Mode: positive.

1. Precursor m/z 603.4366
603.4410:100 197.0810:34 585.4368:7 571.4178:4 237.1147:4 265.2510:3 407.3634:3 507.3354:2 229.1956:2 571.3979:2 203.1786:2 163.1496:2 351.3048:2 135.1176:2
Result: Low-mass fragments fit 135.1176 C10H15+. tR 600 s.

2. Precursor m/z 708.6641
708.6633:100[precursor] 409.3811:26[C30H49+] 691.6440:13 217.1917:5 149.1323:5[C11H17+] 135.1181:4 327.3017:4 259.2445:4 203.1797:3[C15H23+] 285.2523:3 257.2278:3[C19H29+] 191.1799:3[C14H23+] 123.1180:3 271.2464:3
Result: A weak lead: CE 21:2, C48H82O2, [M+NH4]+. This scan alone may not settle the call. Confidence 0.65. tR 612 s.

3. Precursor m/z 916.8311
916.8174:100 88.1132:19 603.5325:16[C39H71O4+] 899.7643:14 617.5095:10[C39H69O5+] 605.5450:8 881.7493:4 616.5001:3 577.5178:3[C37H69O4+] 604.5365:2 757.6287:2 615.4999:1 771.6476:1 743.6199:1
Result: The ion is C58H110NO6+. This scan alone may not settle the call. Confidence 0.93. tR 613 s.

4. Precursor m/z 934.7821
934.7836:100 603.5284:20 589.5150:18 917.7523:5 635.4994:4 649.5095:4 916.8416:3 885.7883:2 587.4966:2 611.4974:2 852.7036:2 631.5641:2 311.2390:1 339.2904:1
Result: The ion is C60H104NO6+. This scan alone may not settle the call. tR 616 s.

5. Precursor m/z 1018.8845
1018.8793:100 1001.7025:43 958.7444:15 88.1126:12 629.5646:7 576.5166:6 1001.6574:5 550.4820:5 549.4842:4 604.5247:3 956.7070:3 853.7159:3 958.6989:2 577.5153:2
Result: Best ion formula, uncertain: C66H116NO6+. This scan alone may not settle the call. tR 622 s.

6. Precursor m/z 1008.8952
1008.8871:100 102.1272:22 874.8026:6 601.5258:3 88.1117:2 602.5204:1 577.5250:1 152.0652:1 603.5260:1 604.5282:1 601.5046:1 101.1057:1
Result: Low-mass fragments fit 102.1272 C6H16N+, 88.1117 C5H14N+. tR 624 s.

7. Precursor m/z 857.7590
857.7557:100[precursor] 575.5016:21[C37H67O4+] 603.5331:18[C39H71O4+] 601.5170:7[C39H69O4+] 577.5167:5[C37H69O4+] 839.7505:4[C55H99O5+ (H2O lost)] 339.2885:1[C21H39O3+] 629.5429:1 527.4825:1[C36H63O2+] 313.2711:1 619.5645:1 509.4731:1 617.5557:1 604.5418:1
Result: Best ion formula, uncertain: C55H101O6+. tR 625 s.

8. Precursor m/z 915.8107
915.8115:100[precursor] 611.8794:10 612.8830:8 633.6349:7[C46H81+] 897.8738:5 59.0632:5 898.7834:4[C57H104NO6+ (NH3 lost)] 591.5254:4[C37H69NO4+•] 605.5389:3[C38H71NO4+•] 610.8707:3 592.5273:3[C37H70NO4+] 613.8873:3 615.5303:3 606.5421:3[C38H72NO4+]
Result: The ion is C57H107N2O6+. This ion alone may not settle the call. Confidence 0.97. tR 626 s.

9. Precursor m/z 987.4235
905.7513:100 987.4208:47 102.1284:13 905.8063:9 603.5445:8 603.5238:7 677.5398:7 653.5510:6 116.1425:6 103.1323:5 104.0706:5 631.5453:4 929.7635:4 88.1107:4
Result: Low-mass fragments fit 116.1425 C7H18N+, 102.1284 C6H16N+. tR 629 s.

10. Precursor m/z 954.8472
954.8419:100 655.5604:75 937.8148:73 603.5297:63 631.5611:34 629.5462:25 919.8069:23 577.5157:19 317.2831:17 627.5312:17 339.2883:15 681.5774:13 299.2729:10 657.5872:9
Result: The ion is C61H112NO6+. tR 644 s.

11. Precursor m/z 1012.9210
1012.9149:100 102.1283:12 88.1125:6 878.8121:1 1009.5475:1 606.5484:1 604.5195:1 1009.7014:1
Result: Low-mass fragments fit 102.1283 C6H16N+, 88.1125 C5H14N+. tR 645 s.

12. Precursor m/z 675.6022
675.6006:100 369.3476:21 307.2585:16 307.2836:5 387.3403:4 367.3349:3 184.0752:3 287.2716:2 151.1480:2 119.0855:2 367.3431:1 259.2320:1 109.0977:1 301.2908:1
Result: Low-mass fragments fit 151.1480 C11H19+, 119.0855 C9H11+. tR 646 s.

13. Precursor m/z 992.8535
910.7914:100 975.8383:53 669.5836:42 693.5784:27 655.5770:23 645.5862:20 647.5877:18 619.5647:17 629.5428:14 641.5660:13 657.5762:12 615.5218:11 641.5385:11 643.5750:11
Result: Unknown. tR 647 s.

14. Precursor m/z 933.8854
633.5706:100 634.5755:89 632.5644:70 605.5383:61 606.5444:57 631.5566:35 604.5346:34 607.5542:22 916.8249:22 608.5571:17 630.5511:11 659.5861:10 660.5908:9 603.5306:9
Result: Best ion formula, uncertain: C60H117O6+. This ion alone may not settle the call. tR 654 s.

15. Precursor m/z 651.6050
651.6054:100[precursor] 369.3530:27[C27H45+] 363.3249:13[C24H43O2+] 81.0696:2[C6H9+] 375.3263:2[C25H43O2+] 163.1507:2 457.4068:2[C31H53O2+ (C14H26 lost)] 243.2085:1 161.1317:1[C12H17+] 443.3900:1[C30H51O2+] 349.3053:1 271.2335:1 189.1633:1[C14H21+] 193.1929:1
Result: A weak lead: CE 18:1, C45H78O2, [M+H]+. Confidence 0.59. tR 656 s.

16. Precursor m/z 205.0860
149.0228:100[C8H5O3+ (C4H8 lost)] 163.9674:18 205.0880:11[precursor] 121.0282:8[C7H5O2+ (C5H8O lost)] 170.0938:8 127.9597:8 122.9448:6 187.9885:6 186.9942:5 65.0389:5[C5H5+ (C7H8O3 lost)] 119.9816:4 188.1046:3 169.9691:3 170.9666:3
Result: Likely Monobutyl phthalate, CCCCOC(=O)c1ccccc1C(=O)O or a close isomer (C12H14O4, [M+H-H2O]+). Confidence 0.83. tR 661 s.
Candidates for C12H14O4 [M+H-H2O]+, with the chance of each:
- Monobutyl phthalate, CCCCOC(=O)c1ccccc1C(=O)O: 39%
- other: 61%

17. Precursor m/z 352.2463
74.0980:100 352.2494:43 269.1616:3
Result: The ion is C20H34NO4+. This scan alone may not settle the call. tR 671 s.

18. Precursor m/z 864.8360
591.5674:100[C39H75O3+] 565.5502:61 593.5793:25 577.5150:22 619.6023:13[C41H79O3+] 847.8066:12[C55H107O5+ (NH3 lost)] 549.4912:8 564.5048:2
Result: Best ion formula, uncertain: C55H110NO5+. tR 672 s.

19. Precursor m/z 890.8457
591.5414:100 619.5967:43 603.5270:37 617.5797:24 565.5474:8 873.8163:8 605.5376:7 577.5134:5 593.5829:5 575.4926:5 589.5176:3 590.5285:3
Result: Best ion formula, uncertain: C57H112NO5+. This scan alone may not settle the call. tR 675 s.

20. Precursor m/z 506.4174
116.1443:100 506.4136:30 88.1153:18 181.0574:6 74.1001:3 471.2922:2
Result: Low-mass fragments fit 116.1443 C7H18N+. Ranked ion formulas (unconfirmed): C31H56NO4+ (score 0.21, explains 50%). tR 678 s.

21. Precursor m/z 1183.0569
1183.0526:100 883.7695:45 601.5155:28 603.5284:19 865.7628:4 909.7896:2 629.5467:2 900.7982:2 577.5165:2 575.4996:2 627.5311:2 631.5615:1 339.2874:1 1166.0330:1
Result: C75H140NO8+; most likely C75H136O8 as [M+NH4]+. No structure assigned. tR 683 s.

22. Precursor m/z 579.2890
301.1404:100[C16H22NaO4+] 579.2916:18[precursor]
Result: The ion is C32H44NaO8+. This scan alone may not settle the call. Confidence 0.97. tR 687 s.

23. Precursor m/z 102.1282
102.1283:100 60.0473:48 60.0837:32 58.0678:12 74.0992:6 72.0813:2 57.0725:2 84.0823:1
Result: Best ion formula, uncertain: C6H16N+. May be an in-source fragment. tR 688 s.

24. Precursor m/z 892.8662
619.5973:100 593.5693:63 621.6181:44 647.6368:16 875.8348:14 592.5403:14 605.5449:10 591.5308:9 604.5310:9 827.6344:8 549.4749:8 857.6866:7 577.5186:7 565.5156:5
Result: The ion is C57H114NO5+. This scan alone may not settle the call. tR 690 s.

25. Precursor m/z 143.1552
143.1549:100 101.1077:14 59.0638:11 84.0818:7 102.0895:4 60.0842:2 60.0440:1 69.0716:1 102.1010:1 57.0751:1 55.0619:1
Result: Losses from the precursor: C3H6 to 101.1077, C3H9N to 84.0818. Low-mass fragments fit 101.1077 C5H13N2+, 84.0818 C5H10N+. Possible markers: 84.0818 (lysine or pipecolate immonium). tR 691 s.

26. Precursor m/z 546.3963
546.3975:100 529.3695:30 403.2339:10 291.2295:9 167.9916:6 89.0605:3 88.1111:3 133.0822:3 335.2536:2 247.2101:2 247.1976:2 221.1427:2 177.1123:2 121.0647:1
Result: Losses from the precursor: NH3 to 529.3695. Low-mass fragments fit 89.0605 C4H9O2+, 88.1111 C5H14N+. tR 694 s.

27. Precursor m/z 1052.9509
1052.9525:100[precursor] 994.8876:14[C65H118O6+•] 729.6750:10[C48H89O4+] 1035.9237:7 753.6754:5[C50H89O4+] 715.6649:4[C47H87O4+] 967.8661:3[C63H115O6+ (C5H11N lost)] 689.6465:3[C45H85O4+] 641.5432:2 675.6293:2[C44H83O4+] 741.6709:1[C49H89O4+] 627.5189:1 655.5676:1[C43H75O4+] 629.5409:1
Result: Best ion formula, uncertain: C68H126NO6+. tR 695 s.

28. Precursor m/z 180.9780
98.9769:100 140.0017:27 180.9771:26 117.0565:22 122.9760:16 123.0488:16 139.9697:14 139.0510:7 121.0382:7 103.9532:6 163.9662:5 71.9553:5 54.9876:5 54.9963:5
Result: Reads as inorganic or metal-containing ion. Confidence 0.80. tR 701 s.

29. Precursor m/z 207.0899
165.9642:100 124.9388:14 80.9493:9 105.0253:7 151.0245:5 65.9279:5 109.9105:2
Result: Reads as inorganic or metal-containing ion. Confidence 0.80. tR 704 s.

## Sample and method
Sample origin: Homo sapiens
Material: cultured hepatoma cells
Strain: HuH-7 Lok
Treatment: oleic acid 200 uM
Genotype: PPP1R3B knockdown (shRNA 2640)
Medium: delipidated serum DMEM
Method: positive mode QTOF lipidomics
Time: 24 h
Study: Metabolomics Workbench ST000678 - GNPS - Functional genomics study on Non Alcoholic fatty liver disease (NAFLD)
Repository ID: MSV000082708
